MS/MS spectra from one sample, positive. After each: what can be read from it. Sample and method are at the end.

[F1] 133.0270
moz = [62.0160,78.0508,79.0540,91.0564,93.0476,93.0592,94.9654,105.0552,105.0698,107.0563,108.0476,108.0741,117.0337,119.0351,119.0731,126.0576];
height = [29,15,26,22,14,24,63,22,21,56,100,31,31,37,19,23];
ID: No annotation. Retention 1.4 min.

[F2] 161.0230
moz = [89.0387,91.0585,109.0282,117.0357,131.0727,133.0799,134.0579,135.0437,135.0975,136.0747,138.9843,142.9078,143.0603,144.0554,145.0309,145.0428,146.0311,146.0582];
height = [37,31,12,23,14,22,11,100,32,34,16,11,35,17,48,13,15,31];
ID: Fragments with one fitting formula: 89.0387 C7H5+. Retention 1.4 min.

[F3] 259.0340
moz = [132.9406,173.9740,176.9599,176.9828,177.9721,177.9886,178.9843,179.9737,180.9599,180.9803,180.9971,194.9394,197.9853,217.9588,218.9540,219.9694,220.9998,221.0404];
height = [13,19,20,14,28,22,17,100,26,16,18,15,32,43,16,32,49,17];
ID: Reads as inorganic or metal-containing ion. Estimated probability 0.65. Retention 1.4 min.

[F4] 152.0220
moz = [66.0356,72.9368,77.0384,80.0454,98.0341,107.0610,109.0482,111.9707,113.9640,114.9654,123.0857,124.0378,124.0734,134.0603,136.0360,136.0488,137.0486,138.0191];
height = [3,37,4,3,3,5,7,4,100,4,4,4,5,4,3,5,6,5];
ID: Reads as inorganic or metal-containing ion. Estimated probability 0.80. Retention 1.5 min.

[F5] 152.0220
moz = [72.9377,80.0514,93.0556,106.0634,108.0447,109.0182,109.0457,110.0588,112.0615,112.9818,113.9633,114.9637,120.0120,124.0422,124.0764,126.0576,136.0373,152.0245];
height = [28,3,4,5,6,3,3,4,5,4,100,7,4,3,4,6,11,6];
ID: Reads as inorganic or metal-containing ion. Estimated probability 0.80. Retention 1.4 min.

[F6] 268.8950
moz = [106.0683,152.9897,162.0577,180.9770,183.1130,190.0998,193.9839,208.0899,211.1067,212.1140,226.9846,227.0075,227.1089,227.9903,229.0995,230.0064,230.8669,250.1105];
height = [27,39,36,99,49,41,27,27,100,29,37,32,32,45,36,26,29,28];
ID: Not annotated. Retention 1.6 min.

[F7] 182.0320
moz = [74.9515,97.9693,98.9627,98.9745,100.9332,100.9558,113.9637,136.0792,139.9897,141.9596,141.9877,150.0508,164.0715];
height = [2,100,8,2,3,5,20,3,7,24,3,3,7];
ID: Reads as inorganic or metal-containing ion. Estimated probability 0.80. Retention 1.5 min.

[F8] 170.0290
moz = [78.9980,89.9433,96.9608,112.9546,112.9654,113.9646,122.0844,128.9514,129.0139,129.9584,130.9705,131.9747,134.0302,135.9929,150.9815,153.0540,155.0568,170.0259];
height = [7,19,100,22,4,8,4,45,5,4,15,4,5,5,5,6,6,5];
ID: Reads as inorganic or metal-containing ion. Estimated probability 0.65. Retention 1.6 min.

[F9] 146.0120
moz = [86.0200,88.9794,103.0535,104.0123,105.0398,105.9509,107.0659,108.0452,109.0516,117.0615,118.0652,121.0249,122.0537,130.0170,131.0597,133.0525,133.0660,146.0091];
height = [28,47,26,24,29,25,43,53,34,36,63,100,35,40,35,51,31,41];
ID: No annotation. Retention 1.4 min.

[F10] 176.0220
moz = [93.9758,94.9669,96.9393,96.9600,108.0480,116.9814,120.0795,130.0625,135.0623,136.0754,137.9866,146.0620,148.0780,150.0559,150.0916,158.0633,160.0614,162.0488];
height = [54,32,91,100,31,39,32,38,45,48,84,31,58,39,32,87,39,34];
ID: Unknown. Retention 1.5 min.

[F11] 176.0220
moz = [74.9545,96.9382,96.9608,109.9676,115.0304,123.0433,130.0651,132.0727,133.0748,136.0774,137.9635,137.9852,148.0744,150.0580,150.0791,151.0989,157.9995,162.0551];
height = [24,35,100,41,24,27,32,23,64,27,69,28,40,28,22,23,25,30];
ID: No annotation. Retention 1.4 min.

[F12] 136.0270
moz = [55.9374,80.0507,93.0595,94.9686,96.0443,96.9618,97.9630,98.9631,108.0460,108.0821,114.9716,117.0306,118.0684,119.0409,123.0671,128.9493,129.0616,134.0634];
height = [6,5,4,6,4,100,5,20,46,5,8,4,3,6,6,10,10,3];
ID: Reads as inorganic or metal-containing ion. Estimated probability 0.80. Retention 1.4 min.

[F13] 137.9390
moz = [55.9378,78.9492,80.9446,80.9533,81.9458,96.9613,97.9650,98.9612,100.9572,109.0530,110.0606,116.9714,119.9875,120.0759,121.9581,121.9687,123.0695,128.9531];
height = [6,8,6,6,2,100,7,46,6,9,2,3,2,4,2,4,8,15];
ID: Reads as inorganic or metal-containing ion. Estimated probability 0.80. Retention 1.5 min.

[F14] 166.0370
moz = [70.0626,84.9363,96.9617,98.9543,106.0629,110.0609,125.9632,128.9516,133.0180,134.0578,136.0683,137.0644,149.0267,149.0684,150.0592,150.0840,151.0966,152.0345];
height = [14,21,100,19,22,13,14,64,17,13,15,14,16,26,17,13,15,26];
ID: Unassigned. Retention 1.5 min.

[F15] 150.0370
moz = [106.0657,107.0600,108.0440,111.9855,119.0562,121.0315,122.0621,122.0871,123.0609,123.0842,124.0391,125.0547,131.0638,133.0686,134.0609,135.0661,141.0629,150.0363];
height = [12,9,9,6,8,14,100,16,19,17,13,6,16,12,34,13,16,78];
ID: No confident match or formula. Retention 1.5 min.

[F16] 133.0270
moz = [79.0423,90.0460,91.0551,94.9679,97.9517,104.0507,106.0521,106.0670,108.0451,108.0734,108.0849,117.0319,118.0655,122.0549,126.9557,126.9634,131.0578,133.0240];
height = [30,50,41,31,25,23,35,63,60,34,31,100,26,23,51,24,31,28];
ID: Not annotated. Retention 1.5 min.

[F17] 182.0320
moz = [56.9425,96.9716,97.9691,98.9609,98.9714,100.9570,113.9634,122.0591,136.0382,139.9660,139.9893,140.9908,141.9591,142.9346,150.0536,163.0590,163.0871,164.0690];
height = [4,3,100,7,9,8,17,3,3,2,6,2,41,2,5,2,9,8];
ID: Reads as inorganic or metal-containing ion. Estimated probability 0.80. Retention 1.4 min.

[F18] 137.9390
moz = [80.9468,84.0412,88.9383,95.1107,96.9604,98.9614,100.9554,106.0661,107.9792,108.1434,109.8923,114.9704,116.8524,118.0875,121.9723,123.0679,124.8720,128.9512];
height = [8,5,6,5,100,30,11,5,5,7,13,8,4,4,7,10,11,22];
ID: Reads as inorganic or metal-containing ion. Estimated probability 0.80. Retention 1.5 min.

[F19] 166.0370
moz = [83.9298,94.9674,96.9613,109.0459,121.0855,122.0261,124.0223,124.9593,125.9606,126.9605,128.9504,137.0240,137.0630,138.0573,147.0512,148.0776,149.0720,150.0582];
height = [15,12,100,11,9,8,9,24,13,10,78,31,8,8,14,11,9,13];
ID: No annotation. Retention 1.5 min.

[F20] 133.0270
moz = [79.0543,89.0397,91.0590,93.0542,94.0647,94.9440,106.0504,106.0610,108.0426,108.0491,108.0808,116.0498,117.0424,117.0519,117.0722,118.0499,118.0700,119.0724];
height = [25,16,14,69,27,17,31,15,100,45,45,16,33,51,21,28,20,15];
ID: Unknown. Retention 1.4 min.

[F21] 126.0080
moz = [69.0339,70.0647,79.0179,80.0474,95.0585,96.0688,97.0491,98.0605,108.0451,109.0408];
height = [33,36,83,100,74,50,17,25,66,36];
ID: Unassigned. Retention 1.5 min.

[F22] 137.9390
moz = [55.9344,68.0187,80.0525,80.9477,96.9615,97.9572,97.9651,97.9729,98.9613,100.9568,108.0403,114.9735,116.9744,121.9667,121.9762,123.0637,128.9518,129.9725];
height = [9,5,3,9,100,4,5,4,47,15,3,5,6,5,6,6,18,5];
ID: Reads as inorganic or metal-containing ion. Estimated probability 0.80. Retention 1.5 min.

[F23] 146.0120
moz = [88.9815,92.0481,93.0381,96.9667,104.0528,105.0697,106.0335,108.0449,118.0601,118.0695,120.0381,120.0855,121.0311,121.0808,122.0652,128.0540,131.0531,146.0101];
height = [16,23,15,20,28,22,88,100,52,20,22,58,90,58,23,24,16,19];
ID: Not annotated. Retention 1.4 min.

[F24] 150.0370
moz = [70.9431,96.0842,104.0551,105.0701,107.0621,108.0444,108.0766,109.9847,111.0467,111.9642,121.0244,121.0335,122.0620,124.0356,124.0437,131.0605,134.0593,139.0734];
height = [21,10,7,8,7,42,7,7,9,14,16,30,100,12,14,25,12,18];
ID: No confident match or formula. Retention 1.5 min.

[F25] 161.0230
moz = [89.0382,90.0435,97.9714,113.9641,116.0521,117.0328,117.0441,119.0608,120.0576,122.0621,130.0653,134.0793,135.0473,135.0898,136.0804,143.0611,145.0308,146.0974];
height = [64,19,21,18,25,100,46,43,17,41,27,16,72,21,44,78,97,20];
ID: Precursor loses CO2 to 117.0328. Fragments with one fitting formula: 89.0382 C7H5+. Retention 1.4 min.

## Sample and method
Species: Lecanicillium psalliotae
Mass spectrometer: Xevo TQ MS
Study design: Pure cultures of the hyperparasitic fungus Lecanicillium psalliotae were grown on different solid substrates (oats, brown rice, white rice, coffee) to compare their metabolite profiles. Runs include blanks and a pooled QC.
Sample: strain: H35; medium: coffee
Project: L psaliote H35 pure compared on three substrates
